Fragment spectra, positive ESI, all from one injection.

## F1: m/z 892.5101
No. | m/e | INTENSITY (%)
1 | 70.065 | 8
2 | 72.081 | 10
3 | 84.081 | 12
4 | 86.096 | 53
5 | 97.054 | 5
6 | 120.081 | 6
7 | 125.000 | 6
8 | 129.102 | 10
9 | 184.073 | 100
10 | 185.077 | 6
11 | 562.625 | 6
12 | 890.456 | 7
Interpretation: Low-mass fragments fit 120.081 C8H10N+, 86.096 C5H12N+, 84.081 C5H10N+, 72.081 C4H10N+, 70.065 C4H8N+. Eluted at 441 s.

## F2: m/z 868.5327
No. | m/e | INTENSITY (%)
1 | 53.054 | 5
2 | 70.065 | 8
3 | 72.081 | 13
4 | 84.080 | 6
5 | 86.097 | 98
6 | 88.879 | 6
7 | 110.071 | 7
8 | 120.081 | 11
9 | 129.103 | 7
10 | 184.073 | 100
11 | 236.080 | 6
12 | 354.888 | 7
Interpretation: Low-mass fragments fit 129.103 C6H13N2O+, 120.081 C8H10N+, 110.071 C5H8N3+, 86.097 C5H12N+, 84.080 C5H10N+, 72.081 C4H10N+, 70.065 C4H8N+. Eluted at 446 s.

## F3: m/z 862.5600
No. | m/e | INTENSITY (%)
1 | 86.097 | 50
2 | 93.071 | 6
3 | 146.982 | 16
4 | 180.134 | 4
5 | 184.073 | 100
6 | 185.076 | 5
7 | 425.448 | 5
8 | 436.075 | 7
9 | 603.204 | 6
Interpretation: Low-mass fragments fit 93.071 C7H9+, 86.097 C5H12N+. Eluted at 512 s.

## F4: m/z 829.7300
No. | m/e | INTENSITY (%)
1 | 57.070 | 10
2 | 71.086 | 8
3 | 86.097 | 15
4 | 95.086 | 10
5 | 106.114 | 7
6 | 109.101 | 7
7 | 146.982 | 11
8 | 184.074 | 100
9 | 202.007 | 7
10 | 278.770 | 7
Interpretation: Low-mass fragments fit 109.101 C8H13+, 95.086 C7H11+, 86.097 C5H12N+, 71.086 C5H11+, 57.070 C4H9+. Eluted at 544 s.

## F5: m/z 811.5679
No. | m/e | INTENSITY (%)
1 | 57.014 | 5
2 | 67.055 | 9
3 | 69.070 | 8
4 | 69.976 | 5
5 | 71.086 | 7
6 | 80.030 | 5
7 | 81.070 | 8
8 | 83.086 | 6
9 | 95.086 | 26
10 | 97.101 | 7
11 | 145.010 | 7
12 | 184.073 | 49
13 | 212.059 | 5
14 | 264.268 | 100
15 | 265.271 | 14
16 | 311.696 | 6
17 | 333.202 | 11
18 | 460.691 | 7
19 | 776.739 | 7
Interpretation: Low-mass fragments fit 97.101 C7H13+, 95.086 C7H11+, 83.086 C6H11+, 81.070 C6H9+, 71.086 C5H11+, 69.070 C5H9+, 67.055 C5H7+. Eluted at 590 s.

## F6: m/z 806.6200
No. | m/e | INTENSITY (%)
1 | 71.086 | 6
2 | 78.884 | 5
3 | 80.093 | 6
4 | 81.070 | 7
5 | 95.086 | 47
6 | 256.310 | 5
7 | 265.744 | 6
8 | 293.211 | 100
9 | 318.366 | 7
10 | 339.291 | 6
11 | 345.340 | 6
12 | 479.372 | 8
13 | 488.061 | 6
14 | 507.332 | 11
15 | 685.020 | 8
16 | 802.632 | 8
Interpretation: Low-mass fragments fit 95.086 C7H11+, 81.070 C6H9+, 71.086 C5H11+. Eluted at 591 s.

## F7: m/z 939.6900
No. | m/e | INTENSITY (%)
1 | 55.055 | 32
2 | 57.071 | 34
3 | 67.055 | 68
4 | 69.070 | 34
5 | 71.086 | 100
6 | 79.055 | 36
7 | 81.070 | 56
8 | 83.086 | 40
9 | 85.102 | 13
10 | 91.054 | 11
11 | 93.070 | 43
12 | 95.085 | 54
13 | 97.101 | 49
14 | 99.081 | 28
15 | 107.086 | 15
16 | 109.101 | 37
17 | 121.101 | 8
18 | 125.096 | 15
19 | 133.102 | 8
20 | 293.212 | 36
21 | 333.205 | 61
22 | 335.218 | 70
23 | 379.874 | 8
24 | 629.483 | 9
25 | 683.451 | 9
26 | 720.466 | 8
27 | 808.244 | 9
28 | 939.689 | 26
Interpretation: Low-mass fragments fit 133.102 C10H13+, 125.096 C8H13O+, 121.101 C9H13+, 109.101 C8H13+, 107.086 C8H11+, 99.081 C6H11O+, 97.101 C7H13+, 95.085 C7H11+, 93.070 C7H9+, 91.054 C7H7+, 85.102 C6H13+, 83.086 C6H11+, 81.070 C6H9+, 79.055 C6H7+, 71.086 C5H11+, 69.070 C5H9+, 67.055 C5H7+, 57.071 C4H9+, 55.055 C4H7+. Eluted at 620 s.

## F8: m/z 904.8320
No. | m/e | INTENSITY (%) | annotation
1 | 55.055 | 7 | C4H7+
2 | 57.070 | 10 | C4H9+
3 | 67.055 | 29 | C5H7+
4 | 69.070 | 39 | C5H9+
5 | 71.086 | 13 | C5H11+
6 | 81.070 | 29 | C6H9+
7 | 83.086 | 32 | C6H11+
8 | 85.102 | 12 | C6H13+
9 | 93.070 | 21 | C7H9+
10 | 95.085 | 36 | C7H11+
11 | 97.102 | 13 | C7H13+
12 | 107.085 | 8 | C8H11+
13 | 109.101 | 11 | C8H13+
14 | 121.102 | 25 | C9H13+
15 | 122.105 | 6 | 
16 | 135.117 | 7 | C10H15+
17 | 149.132 | 6 | C11H17+
18 | 165.129 | 6 | 
19 | 281.281 | 6 | 
20 | 293.211 | 100 | C18H29O3+
21 | 399.097 | 7 | 
22 | 603.542 | 9 | 
23 | 604.538 | 23 | 
24 | 605.551 | 10 | C39H73O4+
25 | 631.489 | 10 | 
26 | 643.264 | 8 | 
27 | 645.637 | 8 | 
28 | 774.648 | 7 | 
Interpretation: Ion C57H110NO6+, likely [M+NH4]+ of C57H106O6; structure open. Class: Glycerolipids. (p = 0.90). Eluted at 689 s.

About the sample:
Sample origin: Mus musculus
Mass spectrometer: Q Exactive
Preparation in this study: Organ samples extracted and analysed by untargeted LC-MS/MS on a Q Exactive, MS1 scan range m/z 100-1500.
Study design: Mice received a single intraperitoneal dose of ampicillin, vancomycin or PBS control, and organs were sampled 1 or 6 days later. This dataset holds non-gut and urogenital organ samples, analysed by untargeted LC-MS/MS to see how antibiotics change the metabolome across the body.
Sex: female
Material: thymus
Data set: ABX 3D Mouse Plates 22-28
